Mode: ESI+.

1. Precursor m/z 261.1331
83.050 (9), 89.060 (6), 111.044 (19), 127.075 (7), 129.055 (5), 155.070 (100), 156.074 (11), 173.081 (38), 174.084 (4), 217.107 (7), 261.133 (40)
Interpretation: Likely magnesium adduct ion: MgC12H19N3O2+. Estimated probability 0.65. Elutes at 2.8 min.

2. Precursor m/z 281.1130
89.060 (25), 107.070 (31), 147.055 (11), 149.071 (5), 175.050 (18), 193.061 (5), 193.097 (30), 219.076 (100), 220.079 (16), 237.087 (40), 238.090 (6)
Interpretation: Low-mass fragments fit 89.060 C4H9O2+. Often a marker: 89.060 (polyethylene glycol unit); isomers are possible. Formula candidates: C13H17N2O5+ 0.37. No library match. Elutes at 2.8 min.

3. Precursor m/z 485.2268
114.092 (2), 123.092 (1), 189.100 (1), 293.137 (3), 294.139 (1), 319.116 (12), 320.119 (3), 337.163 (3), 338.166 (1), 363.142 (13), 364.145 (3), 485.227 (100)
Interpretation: C25H30N6NaO3+; most likely C25H30N6O3 as [M+Na]+. No structure assigned. Estimated probability 0.79. Elutes at 2.8 min.
Assigned peaks: 114.092: C6H12NO+ | 123.092: C7H11N2+ | 485.227: precursor

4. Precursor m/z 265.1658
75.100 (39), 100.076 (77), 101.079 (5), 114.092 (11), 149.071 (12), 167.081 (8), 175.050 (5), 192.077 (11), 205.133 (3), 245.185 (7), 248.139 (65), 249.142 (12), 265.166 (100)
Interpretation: Ion formula probably C13H21N4O2+. A better scan would help confirm this. Estimated probability 0.72. Elutes at 2.8 min.
Assigned peaks: 100.076: C5H10NO+ | 114.092: C6H12NO+ | 149.071: C8H9N2O+ | 167.081: C8H11N2O2+ | 192.077: C9H10N3O2+ | 205.133: C12H17N2O+ | 248.139: C13H18N3O2+ | 265.166: precursor

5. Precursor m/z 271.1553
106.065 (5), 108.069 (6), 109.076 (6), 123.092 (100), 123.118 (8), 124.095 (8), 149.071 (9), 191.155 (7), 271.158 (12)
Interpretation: C15H19N4O+; most likely C15H18N4O as [M+H]+. No structure assigned. Class: Benzene and substituted derivatives. A better scan would help confirm this. Estimated probability 0.74. Elutes at 2.8 min.
Assigned peaks: 106.065: C7H8N+ | 109.076: C6H9N2+ | 123.092: C7H11N2+ | 123.118: C9H15+ | 149.071: C8H9N2O+ | 271.158: precursor
Chance of each structure for C15H18N4O [M+H]+: 1,3-bis(3-amino-4-methylphenyl)urea, Cc1ccc(NC(=O)Nc2ccc(C)c(N)c2)cc1N, p=0.12 | 1,3-bis(5-amino-2-methylphenyl)urea, Cc1ccc(N)cc1NC(=O)Nc1cc(N)ccc1C, p=0.10 | other, p=0.78

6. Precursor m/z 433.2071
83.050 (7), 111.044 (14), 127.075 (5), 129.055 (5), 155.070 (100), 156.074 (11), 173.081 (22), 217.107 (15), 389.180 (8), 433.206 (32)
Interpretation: [M+H]+ of C20H32O10; best candidate, uncertain: 1,4,7,14,17,20-hexaoxacyclohexacosane-8,13,21,26-tetrone, O=C1CCCCC(=O)OCCOCCOC(=O)CCCCC(=O)OCCOCCO1. Class: Carboxylic acids and derivatives. Estimated probability 0.67. Elutes at 2.8 min.
Assigned peaks: 83.050: C5H7O+ | 111.044: C6H7O2+ | 127.075: C7H11O2+ | 129.055: C6H9O3+ | 173.081: C8H13O4+ | 217.107: C10H17O5+ | 389.180: C18H29O9+ | 433.206: precursor
Chance of each structure for C20H32O10 [M+H]+: 1,4,7,14,17,20-hexaoxacyclohexacosane-8,13,21,26-tetrone, O=C1CCCCC(=O)OCCOCCOC(=O)CCCCC(=O)OCCOCCO1, p=0.67 | other, p=0.33

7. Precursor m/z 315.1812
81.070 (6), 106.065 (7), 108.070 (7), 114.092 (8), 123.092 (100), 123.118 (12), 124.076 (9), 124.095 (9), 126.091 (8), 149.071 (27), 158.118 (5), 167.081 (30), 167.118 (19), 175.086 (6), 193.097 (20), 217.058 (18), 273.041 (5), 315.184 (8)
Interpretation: Ion formula probably C14H28NaO6+. Another ion of the same compound would help confirm this. Much of the strong signal is not assigned to this ion. Elutes at 2.8 min.

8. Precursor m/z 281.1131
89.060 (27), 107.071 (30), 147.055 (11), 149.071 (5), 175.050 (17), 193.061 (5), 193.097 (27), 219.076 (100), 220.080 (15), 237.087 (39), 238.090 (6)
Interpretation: Formula candidates: C13H17N2O5+ 0.60. If right, neutral C13H16N2O5, [M+H]+. If C13H17N2O5+: peaks explained: 237.087 C11H13N2O4+, 219.076 C11H11N2O3+, 193.097 C10H13N2O2+, 193.061 C9H9N2O3+, 175.050 C9H7N2O2+, 149.071 C8H9N2O+, 147.055 C8H7N2O+, 107.071 C4H11O3+, 89.060 C4H9O2+. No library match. Elutes at 2.9 min.

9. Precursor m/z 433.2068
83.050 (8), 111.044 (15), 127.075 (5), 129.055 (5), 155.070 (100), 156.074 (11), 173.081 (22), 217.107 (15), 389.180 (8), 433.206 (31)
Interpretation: [M+H]+ of C20H32O10; best candidate, uncertain: 1,4,7,14,17,20-hexaoxacyclohexacosane-8,13,21,26-tetrone, O=C1CCCCC(=O)OCCOCCOC(=O)CCCCC(=O)OCCOCCO1. Estimated probability 0.67. Elutes at 2.9 min.
Assigned peaks: 83.050: C5H7O+ | 111.044: C6H7O2+ | 127.075: C7H11O2+ | 129.055: C6H9O3+ | 173.081: C8H13O4+ | 217.107: C10H17O5+ | 389.180: C18H29O9+ | 433.206: precursor
Chance of each structure for C20H32O10 [M+H]+: 1,4,7,14,17,20-hexaoxacyclohexacosane-8,13,21,26-tetrone, O=C1CCCCC(=O)OCCOCCOC(=O)CCCCC(=O)OCCOCCO1, p=0.67 | other, p=0.33

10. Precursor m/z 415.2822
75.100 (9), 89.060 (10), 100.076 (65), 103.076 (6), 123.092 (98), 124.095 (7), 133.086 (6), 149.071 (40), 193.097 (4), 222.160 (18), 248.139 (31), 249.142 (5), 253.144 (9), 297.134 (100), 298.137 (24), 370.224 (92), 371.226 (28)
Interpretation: Precursor loses C2H7N to 370.224. Low-mass fragments fit 89.060 C4H9O2+. No confident formula. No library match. Elutes at 2.9 min.

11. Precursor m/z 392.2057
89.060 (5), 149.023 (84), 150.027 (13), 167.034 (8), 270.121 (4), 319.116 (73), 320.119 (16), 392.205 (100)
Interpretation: C20H27N5NaO2+; most likely C20H27N5O2 as [M+Na]+. No structure assigned. Another ion of the same compound would help confirm this. Estimated probability 0.83. Elutes at 2.9 min.
Assigned peaks: 270.121: C13H17N3NaO2+ | 319.116: C16H16N4NaO2+ | 392.205: precursor

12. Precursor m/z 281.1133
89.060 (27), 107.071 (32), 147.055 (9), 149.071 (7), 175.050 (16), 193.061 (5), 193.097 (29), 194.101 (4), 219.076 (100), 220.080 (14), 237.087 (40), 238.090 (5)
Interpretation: Ion formula probably C13H17N2O5+. A better scan would help confirm this. Estimated probability 0.85. Elutes at 2.9 min.
Assigned peaks: 89.060: C4H9O2+ | 107.071: C4H11O3+ | 147.055: C8H7N2O+ | 149.071: C8H9N2O+ | 175.050: C9H7N2O2+ | 193.061: C9H9N2O3+ | 193.097: C10H13N2O2+ | 219.076: C11H11N2O3+ | 237.087: C11H13N2O4+
Chance of each structure: Cc1ccc(NC(=O)OCCO)cc1NC(=O)OCCO as [M+H-H2O]+, p=0.24 | C=COC(=O)Nc1cc(NC(=O)OCCO)ccc1C as [M+H]+ (in silico), p=0.03 | other, p=0.73

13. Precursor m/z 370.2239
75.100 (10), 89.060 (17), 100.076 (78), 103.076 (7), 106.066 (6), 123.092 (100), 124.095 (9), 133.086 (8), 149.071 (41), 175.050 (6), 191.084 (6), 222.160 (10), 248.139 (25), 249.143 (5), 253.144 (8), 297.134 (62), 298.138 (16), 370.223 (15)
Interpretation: C20H28N5O2+; most likely C20H27N5O2 as [M+H]+. No structure assigned. Estimated probability 0.90. Elutes at 3.0 min.
Assigned peaks: 100.076: C5H10NO+ | 103.076: C5H11O2+ | 106.066: C7H8N+ | 123.092: C7H11N2+ | 149.071: C8H9N2O+ | 175.050: C9H7N2O2+ | 222.160: C12H20N3O+ | 248.139: C13H18N3O2+ | 253.144: C15H17N4+ | 297.134: C16H17N4O2+ | 370.223: precursor

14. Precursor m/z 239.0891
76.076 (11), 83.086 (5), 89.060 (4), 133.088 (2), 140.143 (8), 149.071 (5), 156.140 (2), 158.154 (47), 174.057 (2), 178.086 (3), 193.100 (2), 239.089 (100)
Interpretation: Ion formula C10H16NaO5+; adduct and structure open. Another ion of the same compound would help confirm this. Elutes at 3.0 min.

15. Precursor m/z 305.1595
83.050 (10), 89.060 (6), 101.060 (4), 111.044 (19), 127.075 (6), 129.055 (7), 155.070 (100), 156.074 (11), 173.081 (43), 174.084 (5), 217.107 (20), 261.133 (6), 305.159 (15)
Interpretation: C14H25O7+; most likely C14H24O7 as [M+H]+. No structure assigned. Estimated probability 0.87. Elutes at 3.0 min.
Assigned peaks: 83.050: C5H7O+ | 89.060: C4H9O2+ | 101.060: C5H9O2+ | 111.044: C6H7O2+ | 127.075: C7H11O2+ | 129.055: C6H9O3+ | 173.081: C8H13O4+ | 217.107: C10H17O5+ | 261.133: C12H21O6+ | 305.159: precursor
Chance of each structure: 1,4,7,10,13-pentaoxacyclononadecane-14,19-dione, O=C1CCCCC(=O)OCCOCCOCCOCCO1 as [M+H]+, p=0.37 | bis[2-(2-hydroxyethoxy)ethyl] hexanedioate, O=C(CCCCC(=O)OCCOCCO)OCCOCCO as [M+H-H2O]+, p=0.08 | other, p=0.55

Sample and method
Species: Homo sapiens
Acquired on: Q Exactive
Study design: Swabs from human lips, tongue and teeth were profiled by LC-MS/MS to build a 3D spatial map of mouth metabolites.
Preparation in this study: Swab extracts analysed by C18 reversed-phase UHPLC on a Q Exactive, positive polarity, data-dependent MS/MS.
Method: C18 RP-UHPLC, Q Exactive, positive mode
Material: mouth swab
Title: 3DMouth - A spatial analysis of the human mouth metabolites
